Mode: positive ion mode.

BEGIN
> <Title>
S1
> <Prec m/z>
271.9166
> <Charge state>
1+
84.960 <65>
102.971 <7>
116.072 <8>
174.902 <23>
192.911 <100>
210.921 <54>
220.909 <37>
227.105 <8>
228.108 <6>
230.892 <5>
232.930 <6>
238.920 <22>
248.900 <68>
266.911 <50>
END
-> Likely inorganic or metal-containing ion. RT = 38 s

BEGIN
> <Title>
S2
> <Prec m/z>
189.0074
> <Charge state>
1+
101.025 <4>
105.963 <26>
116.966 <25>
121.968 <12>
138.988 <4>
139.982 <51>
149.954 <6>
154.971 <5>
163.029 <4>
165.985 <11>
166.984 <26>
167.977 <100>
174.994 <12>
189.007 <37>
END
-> Likely inorganic or metal-containing ion. RT = 45 s

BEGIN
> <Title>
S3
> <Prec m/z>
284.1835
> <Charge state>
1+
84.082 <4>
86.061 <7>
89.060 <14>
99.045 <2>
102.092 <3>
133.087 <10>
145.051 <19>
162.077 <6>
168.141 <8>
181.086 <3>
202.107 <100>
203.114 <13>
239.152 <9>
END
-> Tentative composition C13H27NNaO4+. Another ion of the same compound would help confirm this. RT = 91 s

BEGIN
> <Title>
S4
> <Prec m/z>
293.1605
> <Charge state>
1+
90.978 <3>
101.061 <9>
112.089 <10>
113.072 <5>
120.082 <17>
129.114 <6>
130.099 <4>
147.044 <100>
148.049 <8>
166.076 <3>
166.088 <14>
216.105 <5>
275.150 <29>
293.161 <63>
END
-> C14H21N4O3+; most likely C14H20N4O3 as [M+H]+. No structure assigned. RT = 96 s.
Peak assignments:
  m/z 293.161 precursor
  m/z 275.150 C14H19N4O2+
  m/z 147.044 C9H7O2+
  m/z 129.114 C5H13N4+
  m/z 113.072 C5H9N2O+
Possible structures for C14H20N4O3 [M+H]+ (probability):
  44% N=C(N)NCC(O)CCNC(=O)C=Cc1ccc(O)cc1
  9% NC(N)=NCCC(O)CNC(=O)C=Cc1ccc(O)cc1
  47% other

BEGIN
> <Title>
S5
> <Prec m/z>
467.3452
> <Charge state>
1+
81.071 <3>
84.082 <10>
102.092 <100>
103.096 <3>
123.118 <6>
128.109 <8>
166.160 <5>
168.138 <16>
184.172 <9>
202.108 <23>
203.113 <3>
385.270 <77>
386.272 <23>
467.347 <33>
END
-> Fragments with one fitting formula: 102.092 C5H12NO+. RT = 108 s

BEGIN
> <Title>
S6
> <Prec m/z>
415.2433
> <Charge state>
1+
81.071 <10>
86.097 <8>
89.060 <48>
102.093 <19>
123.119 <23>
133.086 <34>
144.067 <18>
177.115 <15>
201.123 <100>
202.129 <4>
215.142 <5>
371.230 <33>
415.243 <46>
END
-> Formula candidates: C20H35N2O7+ (score 0.09, explains 63%). Fragments with one fitting formula: 89.060 C4H9O2+, 86.097 C5H12N+. Possible markers: 89.060 (polyethylene glycol unit). RT = 120 s

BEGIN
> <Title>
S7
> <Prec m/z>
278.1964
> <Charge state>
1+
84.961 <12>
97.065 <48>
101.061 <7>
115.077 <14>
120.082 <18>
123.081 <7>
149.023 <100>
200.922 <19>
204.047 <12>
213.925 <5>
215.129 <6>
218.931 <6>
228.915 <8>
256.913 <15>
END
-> Tentative composition C13H28NO5+. Another ion of the same compound would help confirm this. RT = 124 s

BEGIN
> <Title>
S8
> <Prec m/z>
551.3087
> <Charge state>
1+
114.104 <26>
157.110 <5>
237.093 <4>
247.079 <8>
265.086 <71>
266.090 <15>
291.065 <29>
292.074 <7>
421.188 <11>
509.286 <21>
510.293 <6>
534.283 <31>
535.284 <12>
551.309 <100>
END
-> [M+H]+ of C28H38N8O4; best candidate, uncertain: Hordatine A, NC(N)=NCCCCNC(=O)C=Cc1ccc2c(c1)C(C(=O)NCCCCN=C(N)N)C(c1ccc(O)cc1)O2. Class: 2-arylbenzofuran flavonoids. RT = 131 s.
Peak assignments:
  m/z 551.309 precursor
  m/z 534.283 C28H36N7O4+
  m/z 421.188 C23H25N4O4+
  m/z 292.074 C16H10N3O3+
  m/z 157.110 C6H13N4O+
Possible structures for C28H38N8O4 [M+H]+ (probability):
  66% Hordatine A, NC(N)=NCCCCNC(=O)C=Cc1ccc2c(c1)C(C(=O)NCCCCN=C(N)N)C(c1ccc(O)cc1)O2
  4% NNC=NCCCCNC(=O)C=Cc1ccc2c(c1)C(C(=O)NCCCCN=CNN)C(c1ccc(O)cc1)O2
  30% other

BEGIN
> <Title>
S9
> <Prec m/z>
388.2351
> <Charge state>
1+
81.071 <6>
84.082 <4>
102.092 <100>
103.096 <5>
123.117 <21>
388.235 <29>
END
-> Formula candidates: C19H34NO7+ (score 0.26, explains 67%). Fragments with one fitting formula: 102.092 C5H12NO+. RT = 148 s

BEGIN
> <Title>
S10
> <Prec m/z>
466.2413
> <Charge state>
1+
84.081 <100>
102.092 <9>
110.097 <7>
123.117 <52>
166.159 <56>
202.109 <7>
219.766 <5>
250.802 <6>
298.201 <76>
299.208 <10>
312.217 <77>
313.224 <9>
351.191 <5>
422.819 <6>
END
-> Formula candidates: C22H37NNaO8+ (score 0.19, explains 84%). Fragments with one fitting formula: 166.159 C11H20N+, 110.097 C7H12N+, 102.092 C5H12NO+, 84.081 C5H10N+. Possible markers: 84.081 (lysine or pipecolate immonium). RT = 178 s

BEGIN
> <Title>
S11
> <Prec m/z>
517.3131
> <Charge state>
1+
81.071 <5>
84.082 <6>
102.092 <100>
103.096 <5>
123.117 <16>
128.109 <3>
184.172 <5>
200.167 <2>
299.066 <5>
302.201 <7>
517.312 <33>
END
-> Fragments with one fitting formula: 102.092 C5H12NO+. RT = 178 s

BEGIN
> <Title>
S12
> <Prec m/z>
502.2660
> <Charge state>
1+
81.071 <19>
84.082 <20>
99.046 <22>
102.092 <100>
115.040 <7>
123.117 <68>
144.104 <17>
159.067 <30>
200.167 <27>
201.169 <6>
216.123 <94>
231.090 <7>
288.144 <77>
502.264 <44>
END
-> Fragments with one fitting formula: 102.092 C5H12NO+. RT = 188 s

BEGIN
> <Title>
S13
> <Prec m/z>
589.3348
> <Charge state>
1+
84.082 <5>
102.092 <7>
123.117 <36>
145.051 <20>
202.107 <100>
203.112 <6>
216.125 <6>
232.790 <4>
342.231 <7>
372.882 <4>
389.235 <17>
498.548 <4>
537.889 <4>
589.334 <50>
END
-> Fragments with one fitting formula: 145.051 C7H5N4+, 102.092 C5H12NO+. RT = 195 s

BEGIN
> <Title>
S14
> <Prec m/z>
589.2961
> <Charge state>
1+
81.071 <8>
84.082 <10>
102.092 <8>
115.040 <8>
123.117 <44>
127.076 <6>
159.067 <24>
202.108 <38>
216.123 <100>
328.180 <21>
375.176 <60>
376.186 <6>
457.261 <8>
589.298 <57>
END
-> Fragments with one fitting formula: 127.076 C7H11O2+, 115.040 C5H7O3+, 102.092 C5H12NO+, 84.082 C5H10N+, 81.071 C6H9+. RT = 199 s

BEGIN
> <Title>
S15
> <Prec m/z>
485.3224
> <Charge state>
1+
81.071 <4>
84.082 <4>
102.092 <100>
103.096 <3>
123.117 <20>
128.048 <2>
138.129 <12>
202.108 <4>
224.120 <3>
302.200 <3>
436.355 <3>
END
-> Formula candidates: C25H45N2O7+ (score 0.21, explains 67%). Fragments with one fitting formula: 102.092 C5H12NO+. RT = 216 s

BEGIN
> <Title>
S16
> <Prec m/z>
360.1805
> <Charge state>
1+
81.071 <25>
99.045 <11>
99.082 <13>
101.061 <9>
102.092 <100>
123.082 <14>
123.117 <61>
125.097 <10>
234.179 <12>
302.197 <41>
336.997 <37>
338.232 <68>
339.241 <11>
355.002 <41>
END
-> Tentative composition C20H26NO5+. This scan alone may not settle the call. RT = 222 s

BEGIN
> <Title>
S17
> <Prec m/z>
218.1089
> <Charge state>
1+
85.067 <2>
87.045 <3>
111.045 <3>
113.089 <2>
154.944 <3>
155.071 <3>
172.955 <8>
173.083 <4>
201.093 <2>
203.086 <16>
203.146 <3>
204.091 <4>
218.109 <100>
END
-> Tentative composition C9H14N4NaO+. The selected precursor is its M+1 isotope peak. RT = 228 s

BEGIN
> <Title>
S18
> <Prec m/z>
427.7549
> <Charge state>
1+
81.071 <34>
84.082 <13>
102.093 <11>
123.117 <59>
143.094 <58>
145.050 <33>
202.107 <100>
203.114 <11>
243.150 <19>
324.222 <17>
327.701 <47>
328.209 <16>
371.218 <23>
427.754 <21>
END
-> Fragments with one fitting formula: 81.071 C6H9+. RT = 229 s

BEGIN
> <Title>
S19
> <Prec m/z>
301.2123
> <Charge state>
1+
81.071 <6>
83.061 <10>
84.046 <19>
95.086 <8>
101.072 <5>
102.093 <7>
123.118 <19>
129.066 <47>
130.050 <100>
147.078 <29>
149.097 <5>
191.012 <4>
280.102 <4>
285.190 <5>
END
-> [M+H]+ of C15H28N2O4; best candidate, uncertain: Gln-C10:0, CCCCCCCCCC(=O)NC(CCC(N)=O)C(=O)O. Class: Carboxylic acids and derivatives. RT = 239 s.
Peak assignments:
  m/z 149.097 C10H13O+
  m/z 130.050 C5H8NO3+
  m/z 129.066 C5H9N2O2+
  m/z 102.093 C5H12NO+
  m/z 101.072 C4H9N2O+
  m/z 95.086 C7H11+
  m/z 84.046 C4H6NO+
  m/z 83.061 C4H7N2+
  m/z 81.071 C6H9+
Possible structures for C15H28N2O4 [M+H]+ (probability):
  64% Gln-C10:0, CCCCCCCCCC(=O)NC(CCC(N)=O)C(=O)O
  4% 2-amino-5-(decanoylamino)-5-oxopentanoic acid, CCCCCCCCCC(=O)NC(=O)CCC(N)C(=O)O
  32% other

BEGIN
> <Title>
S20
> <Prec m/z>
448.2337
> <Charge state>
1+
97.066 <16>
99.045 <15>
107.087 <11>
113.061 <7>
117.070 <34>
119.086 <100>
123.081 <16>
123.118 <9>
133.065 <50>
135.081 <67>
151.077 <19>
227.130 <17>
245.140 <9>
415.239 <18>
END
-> C24H34NO7+; most likely C24H30O7 as [M+NH4]+. No structure assigned. RT = 242 s.
Peak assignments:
  m/z 245.140 C12H21O5+
  m/z 227.130 C12H19O4+
  m/z 135.081 C9H11O+
  m/z 133.065 C9H9O+
  m/z 123.081 C8H11O+
  m/z 119.086 C9H11+
  m/z 117.070 C9H9+
  m/z 113.061 C6H9O2+
  m/z 107.087 C8H11+
  m/z 99.045 C5H7O2+
  m/z 97.066 C6H9O+

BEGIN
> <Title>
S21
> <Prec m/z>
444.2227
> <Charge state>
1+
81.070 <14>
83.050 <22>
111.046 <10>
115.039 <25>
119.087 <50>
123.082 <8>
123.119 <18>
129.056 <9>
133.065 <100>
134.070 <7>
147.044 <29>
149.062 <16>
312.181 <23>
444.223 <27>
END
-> Tentative composition C21H34NO9+. RT = 247 s.
Peak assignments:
  m/z 444.223 precursor
  m/z 312.181 C16H26NO5+
  m/z 147.044 C9H7O2+
  m/z 133.065 C9H9O+
  m/z 123.082 C8H11O+
  m/z 115.039 C5H7O3+
  m/z 81.070 C6H9+

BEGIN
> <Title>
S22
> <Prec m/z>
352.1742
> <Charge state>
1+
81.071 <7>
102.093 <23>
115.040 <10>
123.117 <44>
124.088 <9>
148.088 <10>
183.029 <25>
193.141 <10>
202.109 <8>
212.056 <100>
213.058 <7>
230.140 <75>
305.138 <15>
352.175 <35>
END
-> Formula candidates: C18H26NO6+ (score 0.32, explains 77%). Fragments with one fitting formula: 115.040 C5H7O3+, 81.071 C6H9+. RT = 248 s

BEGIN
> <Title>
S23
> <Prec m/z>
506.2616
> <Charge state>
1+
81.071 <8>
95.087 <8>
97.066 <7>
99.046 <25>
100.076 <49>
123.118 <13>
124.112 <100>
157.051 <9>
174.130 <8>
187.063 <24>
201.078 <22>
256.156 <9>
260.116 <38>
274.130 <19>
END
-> Fragments with one fitting formula: 124.112 C8H14N+, 100.076 C5H10NO+, 81.071 C6H9+. RT = 266 s

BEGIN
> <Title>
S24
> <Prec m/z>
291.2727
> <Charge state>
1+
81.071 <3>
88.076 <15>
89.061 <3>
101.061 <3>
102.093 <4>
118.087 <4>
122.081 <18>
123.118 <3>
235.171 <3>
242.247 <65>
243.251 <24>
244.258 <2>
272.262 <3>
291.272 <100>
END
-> Tentative composition C16H36NO3+. The selected precursor is its M+1 isotope peak. RT = 267 s

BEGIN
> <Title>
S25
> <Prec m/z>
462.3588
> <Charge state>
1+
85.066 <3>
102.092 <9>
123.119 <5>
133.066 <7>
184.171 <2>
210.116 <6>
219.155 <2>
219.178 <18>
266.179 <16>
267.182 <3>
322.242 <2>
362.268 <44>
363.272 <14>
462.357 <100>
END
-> Ion formula C28H48NO4+; adduct and structure open. This scan alone may not settle the call. RT = 270 s

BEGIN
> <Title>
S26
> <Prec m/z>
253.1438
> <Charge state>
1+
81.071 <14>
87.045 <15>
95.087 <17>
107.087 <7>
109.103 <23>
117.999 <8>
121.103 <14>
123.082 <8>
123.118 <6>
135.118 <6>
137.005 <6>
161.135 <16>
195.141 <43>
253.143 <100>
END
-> Tentative composition C14H21O4+. RT = 272 s

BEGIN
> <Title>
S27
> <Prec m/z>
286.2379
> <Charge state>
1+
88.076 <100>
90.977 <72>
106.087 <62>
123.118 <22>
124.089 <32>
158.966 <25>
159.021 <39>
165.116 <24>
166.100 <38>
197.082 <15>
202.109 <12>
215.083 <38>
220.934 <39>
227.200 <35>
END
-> C16H32NO3+; most likely C16H31NO3 as [M+H]+. No structure assigned. Some main peaks are unassigned, so the spectrum may be mixed. RT = 277 s

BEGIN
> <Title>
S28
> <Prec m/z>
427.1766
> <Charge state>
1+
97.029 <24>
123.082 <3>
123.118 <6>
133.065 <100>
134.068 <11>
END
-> Formula candidates: C25H23N4O3+ (score 0.37, explains 72%). Fragments with one fitting formula: 97.029 C5H5O2+. RT = 277 s

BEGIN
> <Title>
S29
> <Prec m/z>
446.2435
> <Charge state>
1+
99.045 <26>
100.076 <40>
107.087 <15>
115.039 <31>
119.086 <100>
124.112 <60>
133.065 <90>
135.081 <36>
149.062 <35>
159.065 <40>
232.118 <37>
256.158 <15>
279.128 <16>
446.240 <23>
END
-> Fragments with one fitting formula: 124.112 C8H14N+, 119.086 C9H11+, 115.039 C5H7O3+, 100.076 C5H10NO+, 99.045 C5H7O2+. RT = 299 s

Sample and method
Listed for the study as a whole: Homo sapiens, environmental samples
Acquired on: Orbitrap (Q-Exactive)
Preparation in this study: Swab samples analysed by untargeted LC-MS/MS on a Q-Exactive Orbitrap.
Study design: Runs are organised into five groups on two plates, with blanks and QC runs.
Material: swab
Accession: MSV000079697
